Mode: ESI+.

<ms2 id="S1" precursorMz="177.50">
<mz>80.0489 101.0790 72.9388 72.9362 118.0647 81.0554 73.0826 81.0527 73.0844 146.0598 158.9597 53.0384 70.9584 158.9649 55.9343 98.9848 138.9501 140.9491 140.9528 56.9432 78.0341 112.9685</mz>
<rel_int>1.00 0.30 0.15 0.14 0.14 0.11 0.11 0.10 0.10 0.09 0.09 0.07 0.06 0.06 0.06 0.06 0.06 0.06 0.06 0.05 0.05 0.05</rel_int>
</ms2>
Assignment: No confident formula. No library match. Retention time: 1.6 min.

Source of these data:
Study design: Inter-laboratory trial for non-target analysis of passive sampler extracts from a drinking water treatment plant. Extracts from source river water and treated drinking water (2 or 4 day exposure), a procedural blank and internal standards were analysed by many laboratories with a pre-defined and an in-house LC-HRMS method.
Method: in-house method, reversed-phase LC-HRMS
Run type: blank
